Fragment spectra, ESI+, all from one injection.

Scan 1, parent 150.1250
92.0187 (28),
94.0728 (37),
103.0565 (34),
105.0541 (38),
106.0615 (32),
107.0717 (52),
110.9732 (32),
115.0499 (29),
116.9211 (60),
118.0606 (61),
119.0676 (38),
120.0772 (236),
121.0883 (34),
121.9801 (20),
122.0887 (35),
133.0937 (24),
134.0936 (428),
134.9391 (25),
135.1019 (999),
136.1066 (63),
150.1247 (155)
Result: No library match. No confident formula. Eluted at 263 s.

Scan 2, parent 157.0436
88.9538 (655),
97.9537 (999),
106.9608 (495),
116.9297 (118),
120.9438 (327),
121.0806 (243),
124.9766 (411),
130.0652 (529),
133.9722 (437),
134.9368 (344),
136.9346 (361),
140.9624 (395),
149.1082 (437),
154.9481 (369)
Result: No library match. No confident formula. Eluted at 264 s.

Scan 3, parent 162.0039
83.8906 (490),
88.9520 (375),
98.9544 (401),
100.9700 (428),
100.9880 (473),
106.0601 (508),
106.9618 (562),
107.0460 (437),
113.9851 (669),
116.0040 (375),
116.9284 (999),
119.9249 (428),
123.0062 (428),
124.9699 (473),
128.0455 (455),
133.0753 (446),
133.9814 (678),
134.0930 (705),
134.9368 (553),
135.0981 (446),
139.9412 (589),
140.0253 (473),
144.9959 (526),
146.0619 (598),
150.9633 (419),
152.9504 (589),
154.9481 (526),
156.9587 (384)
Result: Likely inorganic or metal-containing ion. Eluted at 265 s.

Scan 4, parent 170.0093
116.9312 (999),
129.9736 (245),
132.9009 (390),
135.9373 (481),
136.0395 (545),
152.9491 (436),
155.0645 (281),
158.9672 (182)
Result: Likely inorganic or metal-containing ion. Eluted at 270 s.

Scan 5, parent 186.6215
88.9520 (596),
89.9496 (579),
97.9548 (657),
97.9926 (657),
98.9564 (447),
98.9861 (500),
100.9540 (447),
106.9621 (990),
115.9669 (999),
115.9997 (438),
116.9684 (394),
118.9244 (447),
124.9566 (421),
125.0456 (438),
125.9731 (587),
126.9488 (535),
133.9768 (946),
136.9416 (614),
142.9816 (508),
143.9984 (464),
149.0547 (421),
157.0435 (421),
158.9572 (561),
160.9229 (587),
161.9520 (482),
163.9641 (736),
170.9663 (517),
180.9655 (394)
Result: Likely inorganic or metal-containing ion. Eluted at 272 s.

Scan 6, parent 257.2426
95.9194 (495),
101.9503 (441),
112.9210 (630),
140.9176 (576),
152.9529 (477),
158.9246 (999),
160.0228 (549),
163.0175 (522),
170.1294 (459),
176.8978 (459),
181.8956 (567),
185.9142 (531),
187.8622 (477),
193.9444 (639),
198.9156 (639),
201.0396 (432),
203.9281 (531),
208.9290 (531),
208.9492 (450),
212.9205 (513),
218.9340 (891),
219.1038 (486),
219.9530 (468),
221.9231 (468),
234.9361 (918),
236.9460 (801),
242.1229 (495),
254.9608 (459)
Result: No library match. No confident formula. Eluted at 276 s.

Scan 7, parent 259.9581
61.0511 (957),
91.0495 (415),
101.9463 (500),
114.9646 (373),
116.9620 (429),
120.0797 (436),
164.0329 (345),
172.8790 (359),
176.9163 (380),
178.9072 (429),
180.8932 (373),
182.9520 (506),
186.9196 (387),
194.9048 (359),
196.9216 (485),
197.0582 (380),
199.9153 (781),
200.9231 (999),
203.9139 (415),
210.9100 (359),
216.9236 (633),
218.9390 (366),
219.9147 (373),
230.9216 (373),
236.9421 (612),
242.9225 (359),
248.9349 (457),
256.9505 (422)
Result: Likely inorganic or metal-containing ion. Eluted at 278 s.

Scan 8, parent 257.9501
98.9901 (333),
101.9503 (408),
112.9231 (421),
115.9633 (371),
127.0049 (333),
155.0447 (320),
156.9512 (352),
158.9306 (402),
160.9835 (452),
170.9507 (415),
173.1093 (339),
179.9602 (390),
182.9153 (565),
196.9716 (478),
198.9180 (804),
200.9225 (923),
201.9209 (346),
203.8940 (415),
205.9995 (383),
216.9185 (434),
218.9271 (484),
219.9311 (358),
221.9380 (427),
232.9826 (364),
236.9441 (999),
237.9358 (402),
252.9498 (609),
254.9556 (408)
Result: Likely inorganic or metal-containing ion. Eluted at 285 s.

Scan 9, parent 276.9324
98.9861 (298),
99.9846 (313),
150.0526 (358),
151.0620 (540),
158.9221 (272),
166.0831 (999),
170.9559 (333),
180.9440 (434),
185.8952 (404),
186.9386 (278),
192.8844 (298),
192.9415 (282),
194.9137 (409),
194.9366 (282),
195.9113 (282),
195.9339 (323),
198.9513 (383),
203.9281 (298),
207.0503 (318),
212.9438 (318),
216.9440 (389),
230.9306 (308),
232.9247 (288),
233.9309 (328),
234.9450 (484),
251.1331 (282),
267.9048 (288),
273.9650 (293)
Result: Likely inorganic or metal-containing ion. Eluted at 288 s.

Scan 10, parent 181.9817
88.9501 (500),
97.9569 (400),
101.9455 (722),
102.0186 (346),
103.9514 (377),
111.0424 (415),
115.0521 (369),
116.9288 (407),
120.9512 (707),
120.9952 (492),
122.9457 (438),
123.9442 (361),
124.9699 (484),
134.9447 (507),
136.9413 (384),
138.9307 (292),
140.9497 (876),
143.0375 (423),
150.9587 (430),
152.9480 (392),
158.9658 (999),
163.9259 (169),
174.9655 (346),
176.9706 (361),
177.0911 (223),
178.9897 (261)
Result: Likely inorganic or metal-containing ion. Eluted at 301 s.

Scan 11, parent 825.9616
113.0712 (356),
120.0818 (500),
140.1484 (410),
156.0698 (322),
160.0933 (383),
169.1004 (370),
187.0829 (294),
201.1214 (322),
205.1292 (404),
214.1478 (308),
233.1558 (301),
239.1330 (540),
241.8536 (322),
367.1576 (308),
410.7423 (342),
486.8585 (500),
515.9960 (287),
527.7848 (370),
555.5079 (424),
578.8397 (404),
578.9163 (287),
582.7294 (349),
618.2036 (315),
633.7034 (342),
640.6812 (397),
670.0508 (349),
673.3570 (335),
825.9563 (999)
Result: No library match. No confident formula. Eluted at 310 s.

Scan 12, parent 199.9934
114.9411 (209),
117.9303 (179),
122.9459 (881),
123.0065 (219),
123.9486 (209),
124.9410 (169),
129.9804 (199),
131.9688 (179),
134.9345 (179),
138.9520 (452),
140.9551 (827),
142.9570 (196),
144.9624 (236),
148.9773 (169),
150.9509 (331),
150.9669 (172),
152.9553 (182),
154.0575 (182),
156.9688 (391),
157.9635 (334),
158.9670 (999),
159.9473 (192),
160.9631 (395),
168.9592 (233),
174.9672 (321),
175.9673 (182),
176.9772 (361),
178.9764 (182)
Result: Likely inorganic or metal-containing ion. Eluted at 312 s.

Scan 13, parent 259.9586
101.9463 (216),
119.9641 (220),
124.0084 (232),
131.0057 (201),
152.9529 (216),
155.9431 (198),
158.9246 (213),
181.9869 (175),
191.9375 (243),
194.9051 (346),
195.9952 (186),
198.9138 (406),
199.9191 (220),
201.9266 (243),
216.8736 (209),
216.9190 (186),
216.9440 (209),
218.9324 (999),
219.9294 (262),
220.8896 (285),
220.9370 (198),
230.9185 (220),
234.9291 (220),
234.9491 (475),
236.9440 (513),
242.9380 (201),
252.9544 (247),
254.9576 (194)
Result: Likely inorganic or metal-containing ion. Eluted at 315 s.

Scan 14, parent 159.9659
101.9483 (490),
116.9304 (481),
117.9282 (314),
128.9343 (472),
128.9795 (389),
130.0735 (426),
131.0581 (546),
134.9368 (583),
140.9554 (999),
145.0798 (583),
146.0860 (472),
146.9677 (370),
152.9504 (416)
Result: Likely inorganic or metal-containing ion. Eluted at 316 s.

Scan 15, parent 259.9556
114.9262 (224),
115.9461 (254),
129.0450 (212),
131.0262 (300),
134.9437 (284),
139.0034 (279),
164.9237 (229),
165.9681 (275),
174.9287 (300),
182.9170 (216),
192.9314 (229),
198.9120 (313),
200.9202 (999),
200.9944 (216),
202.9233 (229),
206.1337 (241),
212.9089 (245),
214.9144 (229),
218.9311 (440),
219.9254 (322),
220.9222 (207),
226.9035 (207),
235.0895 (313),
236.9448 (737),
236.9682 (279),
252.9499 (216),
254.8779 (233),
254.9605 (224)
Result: Likely inorganic or metal-containing ion. Eluted at 317 s.

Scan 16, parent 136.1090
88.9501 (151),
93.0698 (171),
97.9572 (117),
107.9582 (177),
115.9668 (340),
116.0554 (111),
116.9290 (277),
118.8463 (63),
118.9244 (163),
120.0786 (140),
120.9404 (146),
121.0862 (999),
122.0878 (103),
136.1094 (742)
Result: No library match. No confident formula. Eluted at 342 s.

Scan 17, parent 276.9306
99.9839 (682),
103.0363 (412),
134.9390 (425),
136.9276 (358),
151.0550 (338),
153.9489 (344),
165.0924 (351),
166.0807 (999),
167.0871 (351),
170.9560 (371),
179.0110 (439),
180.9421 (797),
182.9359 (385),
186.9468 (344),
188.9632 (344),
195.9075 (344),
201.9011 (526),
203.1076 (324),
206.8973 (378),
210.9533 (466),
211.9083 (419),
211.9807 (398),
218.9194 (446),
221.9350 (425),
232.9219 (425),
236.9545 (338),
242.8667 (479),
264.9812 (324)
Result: Likely inorganic or metal-containing ion. Eluted at 346 s.

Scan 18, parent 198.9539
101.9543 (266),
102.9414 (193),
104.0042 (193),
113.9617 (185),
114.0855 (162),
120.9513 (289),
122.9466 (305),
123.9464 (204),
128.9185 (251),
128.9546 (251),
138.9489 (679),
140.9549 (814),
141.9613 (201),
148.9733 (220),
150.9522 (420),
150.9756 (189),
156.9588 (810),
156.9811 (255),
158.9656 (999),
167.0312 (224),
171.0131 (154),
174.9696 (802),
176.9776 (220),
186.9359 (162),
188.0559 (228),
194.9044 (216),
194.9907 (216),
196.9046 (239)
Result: Likely inorganic or metal-containing ion. Eluted at 347 s.

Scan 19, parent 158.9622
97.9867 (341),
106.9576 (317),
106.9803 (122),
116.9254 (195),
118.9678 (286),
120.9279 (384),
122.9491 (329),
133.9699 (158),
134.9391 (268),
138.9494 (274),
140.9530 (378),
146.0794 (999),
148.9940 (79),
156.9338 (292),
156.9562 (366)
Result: Likely inorganic or metal-containing ion. Eluted at 351 s.

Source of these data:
Acquired on: maXis
Run type: blank
Project: CF sinusitis samples
